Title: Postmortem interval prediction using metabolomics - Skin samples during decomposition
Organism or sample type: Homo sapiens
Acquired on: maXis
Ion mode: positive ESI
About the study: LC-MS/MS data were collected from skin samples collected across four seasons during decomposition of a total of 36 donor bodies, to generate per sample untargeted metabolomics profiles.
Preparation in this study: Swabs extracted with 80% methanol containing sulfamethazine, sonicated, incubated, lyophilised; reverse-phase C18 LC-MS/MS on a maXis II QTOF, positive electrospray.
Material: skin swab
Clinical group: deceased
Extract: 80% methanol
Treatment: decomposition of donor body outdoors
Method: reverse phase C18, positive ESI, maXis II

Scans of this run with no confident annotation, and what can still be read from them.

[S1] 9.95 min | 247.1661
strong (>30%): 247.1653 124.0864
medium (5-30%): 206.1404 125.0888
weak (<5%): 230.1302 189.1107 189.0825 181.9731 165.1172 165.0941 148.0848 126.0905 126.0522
Ion formula probably C12H19N6+.
Annotated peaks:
247.1653: C12H19N6+ precursor
206.1404: C10H16N5+ (loss of C2H3N)
124.0864: C6H10N3+ (loss of C6H9N3)

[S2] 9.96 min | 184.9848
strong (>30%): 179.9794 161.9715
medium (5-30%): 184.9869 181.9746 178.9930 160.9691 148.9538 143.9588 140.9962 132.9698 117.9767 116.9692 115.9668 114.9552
Reads as inorganic or metal-containing ion.

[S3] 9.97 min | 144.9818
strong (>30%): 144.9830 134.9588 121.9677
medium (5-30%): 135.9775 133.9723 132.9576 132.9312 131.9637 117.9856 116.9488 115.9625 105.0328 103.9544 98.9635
Ion formula probably C5H2N2NaS+. A better scan would help confirm this. Much of the strong signal is not assigned to this ion.

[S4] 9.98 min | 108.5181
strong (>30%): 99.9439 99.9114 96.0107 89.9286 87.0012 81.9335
Reads as inorganic or metal-containing ion. A better scan would help confirm this.

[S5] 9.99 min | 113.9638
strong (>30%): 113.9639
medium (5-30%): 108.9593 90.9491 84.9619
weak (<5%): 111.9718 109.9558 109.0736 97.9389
Reads as iron adduct ion (FeC2H4NO+). A better scan would help confirm this.

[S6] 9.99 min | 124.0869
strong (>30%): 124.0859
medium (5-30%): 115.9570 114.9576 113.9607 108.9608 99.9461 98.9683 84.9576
Ion formula probably C6H10N3+. A better scan would help confirm this.

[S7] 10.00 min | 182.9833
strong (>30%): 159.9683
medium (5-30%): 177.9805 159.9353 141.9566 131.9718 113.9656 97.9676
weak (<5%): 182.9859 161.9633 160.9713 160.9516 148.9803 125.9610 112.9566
Reads as inorganic or metal-containing ion.

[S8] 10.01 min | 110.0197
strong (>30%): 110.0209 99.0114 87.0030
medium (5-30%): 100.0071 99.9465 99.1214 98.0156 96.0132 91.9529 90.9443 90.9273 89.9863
Reads as magnesium adduct ion (MgC2H7O2Na+). A better scan would help confirm this.
